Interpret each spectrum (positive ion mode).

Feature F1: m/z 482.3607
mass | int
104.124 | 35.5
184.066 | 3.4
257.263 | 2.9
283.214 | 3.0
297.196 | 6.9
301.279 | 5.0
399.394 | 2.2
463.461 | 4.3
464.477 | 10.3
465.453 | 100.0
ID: The ion is C24H53NO6P+. A better scan would help confirm this. Some main peaks are unassigned, so the spectrum may be mixed. RT = 1265 s

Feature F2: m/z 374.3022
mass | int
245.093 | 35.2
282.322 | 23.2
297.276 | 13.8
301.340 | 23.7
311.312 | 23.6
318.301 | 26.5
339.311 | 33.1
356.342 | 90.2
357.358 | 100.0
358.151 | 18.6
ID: The ion is C22H41NNaO2+. Another ion of the same compound would help confirm this. RT = 1270 s

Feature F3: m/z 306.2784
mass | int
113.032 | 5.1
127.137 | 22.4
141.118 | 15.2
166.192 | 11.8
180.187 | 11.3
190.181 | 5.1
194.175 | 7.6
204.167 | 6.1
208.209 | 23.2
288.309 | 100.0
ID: Best ion formula, uncertain: C20H36NO+. Some main peaks are unassigned, so the spectrum may be mixed. RT = 1271 s

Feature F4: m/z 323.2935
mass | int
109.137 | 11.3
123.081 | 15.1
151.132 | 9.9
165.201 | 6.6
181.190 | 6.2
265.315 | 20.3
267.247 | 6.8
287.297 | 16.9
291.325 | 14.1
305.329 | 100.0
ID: Best ion formula, uncertain: C21H39O2+. A better scan would help confirm this. Some main peaks are unassigned, so the spectrum may be mixed. RT = 1275 s

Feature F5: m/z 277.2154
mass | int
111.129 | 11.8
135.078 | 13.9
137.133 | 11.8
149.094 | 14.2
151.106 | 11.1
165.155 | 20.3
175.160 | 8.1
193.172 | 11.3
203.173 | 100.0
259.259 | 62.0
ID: The ion is C18H29O2+. A better scan would help confirm this. Some main peaks are unassigned, so the spectrum may be mixed. RT = 1279 s

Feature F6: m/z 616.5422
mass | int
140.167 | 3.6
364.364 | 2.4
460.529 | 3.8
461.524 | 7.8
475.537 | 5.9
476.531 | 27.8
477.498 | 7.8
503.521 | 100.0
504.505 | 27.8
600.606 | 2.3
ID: Reads as inorganic or metal-containing ion. RT = 1285 s

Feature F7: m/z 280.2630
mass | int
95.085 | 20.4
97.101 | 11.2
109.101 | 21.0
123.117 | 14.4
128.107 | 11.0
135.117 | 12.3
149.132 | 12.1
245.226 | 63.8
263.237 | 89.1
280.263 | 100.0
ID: Peaks explained: 263.237 C18H31O+, 245.226 C18H29+. Likely the lipid FA 18:2 amide (C18H33NO, [M+H]+). RT = 1285 s

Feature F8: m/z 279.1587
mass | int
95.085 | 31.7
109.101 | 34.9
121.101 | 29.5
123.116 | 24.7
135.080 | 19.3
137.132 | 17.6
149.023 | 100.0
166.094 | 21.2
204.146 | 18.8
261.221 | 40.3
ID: Fragment formulas: 149.023 C8H5O3+, 121.101 C9H13+, 109.101 C8H13+, 95.085 C7H11+. Likely formula C16H22O4 ([M+H]+, ion C16H23O4+). RT = 1286 s.
Structure candidates for C16H22O4 [M+H]+, most likely first: Dibutyl phthalate, CCCCOC(=O)c1ccccc1C(=O)OCCCC 20% | Diisobutyl phthalate, CC(C)COC(=O)c1ccccc1C(=O)OCC(C)C 11% | MEHP, CCCCC(CC)COC(=O)c1ccccc1C(=O)O 6% | Octyl hydrogen phthalate, CCCCCCCCOC(=O)c1ccccc1C(=O)O 4% | none of these 59%

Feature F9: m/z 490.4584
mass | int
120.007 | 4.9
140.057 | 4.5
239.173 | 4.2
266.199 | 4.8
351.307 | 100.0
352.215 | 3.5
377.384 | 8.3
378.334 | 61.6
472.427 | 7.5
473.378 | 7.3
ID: Best ion formula, uncertain: C28H56N7+. A better scan would help confirm this. Some main peaks are unassigned, so the spectrum may be mixed. RT = 1288 s

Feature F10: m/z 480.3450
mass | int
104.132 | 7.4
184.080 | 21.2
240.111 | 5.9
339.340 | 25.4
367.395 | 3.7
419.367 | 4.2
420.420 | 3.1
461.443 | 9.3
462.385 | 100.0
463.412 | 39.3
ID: The ion is C24H51NO6P+. A better scan would help confirm this. Some main peaks are unassigned, so the spectrum may be mixed. RT = 1289 s

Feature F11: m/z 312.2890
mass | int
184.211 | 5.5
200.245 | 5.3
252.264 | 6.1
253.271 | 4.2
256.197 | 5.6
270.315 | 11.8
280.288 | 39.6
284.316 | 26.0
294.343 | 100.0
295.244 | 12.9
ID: Best ion formula, uncertain: C19H38NO2+. Some main peaks are unassigned, so the spectrum may be mixed. RT = 1293 s

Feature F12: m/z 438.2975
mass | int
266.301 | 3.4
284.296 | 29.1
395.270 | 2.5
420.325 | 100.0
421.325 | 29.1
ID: The ion is C21H45NO6P+. A better scan would help confirm this. Some main peaks are unassigned, so the spectrum may be mixed. RT = 1294 s

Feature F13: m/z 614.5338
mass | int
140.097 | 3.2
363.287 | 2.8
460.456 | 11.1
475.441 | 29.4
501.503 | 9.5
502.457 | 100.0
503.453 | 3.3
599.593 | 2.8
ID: Reads as inorganic or metal-containing ion. A better scan would help confirm this. RT = 1299 s

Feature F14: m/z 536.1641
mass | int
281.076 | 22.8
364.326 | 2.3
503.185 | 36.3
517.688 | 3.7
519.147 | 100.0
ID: Reads as siloxane background ion. A better scan would help confirm this. RT = 1312 s

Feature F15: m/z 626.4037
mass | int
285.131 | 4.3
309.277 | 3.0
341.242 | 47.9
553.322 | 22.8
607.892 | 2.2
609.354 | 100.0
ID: The ion is C37H56NO7+. A better scan would help confirm this. Some main peaks are unassigned, so the spectrum may be mixed. RT = 1314 s

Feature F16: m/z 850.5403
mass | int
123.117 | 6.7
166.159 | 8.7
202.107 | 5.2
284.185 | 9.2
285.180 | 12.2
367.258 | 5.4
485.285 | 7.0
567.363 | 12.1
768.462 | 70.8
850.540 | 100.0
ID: By mass alone: 166.159 C11H20N+, 123.117 C9H15+. RT = 1314 s

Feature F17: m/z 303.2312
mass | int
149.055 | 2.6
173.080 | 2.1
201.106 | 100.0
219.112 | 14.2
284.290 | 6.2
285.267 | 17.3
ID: The ion is C20H31O2+. A better scan would help confirm this. Some main peaks are unassigned, so the spectrum may be mixed. RT = 1332 s

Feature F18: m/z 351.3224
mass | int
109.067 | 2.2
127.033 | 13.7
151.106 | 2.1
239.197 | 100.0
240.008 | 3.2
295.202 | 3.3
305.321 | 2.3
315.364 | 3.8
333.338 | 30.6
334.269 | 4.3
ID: Likely formula C19H38N6 ([M+H]+, ion C19H39N6+). A better scan would help confirm this. RT = 1335 s.
Structure candidates for C19H38N6 [M+H]+, most likely first: CC(C)(C)CC(C)(C)Nc1nc(N)nc(NC(C)(C)CC(C)(C)C)n1 (in silico) 13% | none of these 87%

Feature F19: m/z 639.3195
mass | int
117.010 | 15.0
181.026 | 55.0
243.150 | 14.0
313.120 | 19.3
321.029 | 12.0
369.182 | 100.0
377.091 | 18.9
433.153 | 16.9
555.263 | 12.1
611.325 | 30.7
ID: Precursor loses CO to 611.325. RT = 1335 s

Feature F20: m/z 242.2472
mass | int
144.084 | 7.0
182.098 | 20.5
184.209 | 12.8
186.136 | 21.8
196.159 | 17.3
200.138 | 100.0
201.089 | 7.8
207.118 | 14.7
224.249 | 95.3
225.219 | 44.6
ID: Best ion formula, uncertain: C15H32NO+. Some main peaks are unassigned, so the spectrum may be mixed. RT = 1342 s

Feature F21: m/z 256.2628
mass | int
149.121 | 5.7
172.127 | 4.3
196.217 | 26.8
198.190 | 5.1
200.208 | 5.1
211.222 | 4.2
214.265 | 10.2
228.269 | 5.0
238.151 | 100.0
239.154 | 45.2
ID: Best ion formula, uncertain: C16H34NO+. Some main peaks are unassigned, so the spectrum may be mixed. RT = 1343 s

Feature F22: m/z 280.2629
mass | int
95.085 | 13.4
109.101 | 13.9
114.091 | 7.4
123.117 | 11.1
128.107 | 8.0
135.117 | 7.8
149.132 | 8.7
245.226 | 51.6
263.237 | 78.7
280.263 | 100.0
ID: Fragment formulas: 263.237 C18H31O+, 245.226 C18H29+, 149.132 C11H17+, 123.117 C9H15+, 109.101 C8H13+, 95.085 C7H11+. Likely the lipid FA 18:2 amide (C18H33NO, [M+H]+). RT = 1346 s

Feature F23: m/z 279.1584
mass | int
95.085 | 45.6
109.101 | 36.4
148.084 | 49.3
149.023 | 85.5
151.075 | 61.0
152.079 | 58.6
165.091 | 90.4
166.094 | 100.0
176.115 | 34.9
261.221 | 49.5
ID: Main product ions: 165.091 C10H13O2+, 151.075 C9H11O2+, 149.023 C8H5O3+. The ion is C16H23O4+. RT = 1349 s

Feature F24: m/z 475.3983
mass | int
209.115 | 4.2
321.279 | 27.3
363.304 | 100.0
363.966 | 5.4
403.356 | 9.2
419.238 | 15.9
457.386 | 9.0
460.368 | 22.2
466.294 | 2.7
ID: Formula candidates: C28H51N4O2+, score 0.16. RT = 1355 s

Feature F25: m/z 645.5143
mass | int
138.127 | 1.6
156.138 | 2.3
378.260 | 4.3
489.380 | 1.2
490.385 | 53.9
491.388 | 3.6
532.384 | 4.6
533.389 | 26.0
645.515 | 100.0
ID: Reads as inorganic or metal-containing ion. A better scan would help confirm this. RT = 1357 s

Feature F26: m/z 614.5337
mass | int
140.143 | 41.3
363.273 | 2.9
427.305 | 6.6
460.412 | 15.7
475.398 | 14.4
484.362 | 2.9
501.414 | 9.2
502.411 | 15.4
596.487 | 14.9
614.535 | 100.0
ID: Reads as inorganic or metal-containing ion. A better scan would help confirm this. RT = 1366 s

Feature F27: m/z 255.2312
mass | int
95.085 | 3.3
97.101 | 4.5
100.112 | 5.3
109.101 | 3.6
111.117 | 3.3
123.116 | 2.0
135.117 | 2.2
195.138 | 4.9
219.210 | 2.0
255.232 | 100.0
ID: Main product ions: 109.101 C8H13+, 97.101 C7H13+, 95.085 C7H11+. The ion is C16H31O2+. RT = 1367 s

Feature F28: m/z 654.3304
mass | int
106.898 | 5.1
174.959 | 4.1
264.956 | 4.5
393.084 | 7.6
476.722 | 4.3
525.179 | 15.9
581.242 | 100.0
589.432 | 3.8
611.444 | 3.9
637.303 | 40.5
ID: Peaks explained: 637.303 C33H51O8P2+, 581.242 C29H43O8P2+, 525.179 C25H35O8P2+, 393.084 C15H23O8P2+. Best ion formula, uncertain: C33H54NO8P2+. RT = 1369 s.
Structure candidates for C33H50O8P2 [M+NH4]+, most likely first: CC(C)(C)c1ccc(OP2(=O)OCC3(CO2)COP(=O)(Oc2ccc(C(C)(C)C)cc2C(C)(C)C)OC3)c(C(C)(C)C)c1 19% | none of these 81%

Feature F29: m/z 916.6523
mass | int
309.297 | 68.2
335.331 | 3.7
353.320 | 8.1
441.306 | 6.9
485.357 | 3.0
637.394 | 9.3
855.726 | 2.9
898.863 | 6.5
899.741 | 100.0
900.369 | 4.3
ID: Best ion formula, uncertain: C46H94NO16+. A better scan would help confirm this. Some main peaks are unassigned, so the spectrum may be mixed. RT = 1385 s

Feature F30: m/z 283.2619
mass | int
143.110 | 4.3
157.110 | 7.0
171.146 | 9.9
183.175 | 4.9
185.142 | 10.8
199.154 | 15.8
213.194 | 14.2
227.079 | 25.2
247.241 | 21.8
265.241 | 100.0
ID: Best ion formula, uncertain: C18H35O2+. Some main peaks are unassigned, so the spectrum may be mixed. RT = 1406 s

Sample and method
Source: Homo sapiens
MS platform: LTQ Orbitrap Velos
Treatment: mock infection (control)
Material: primary lung fibroblasts
Method: lipidomics LC-MS/MS, HSST3 column, positive mode
Time: 48 h
Dataset: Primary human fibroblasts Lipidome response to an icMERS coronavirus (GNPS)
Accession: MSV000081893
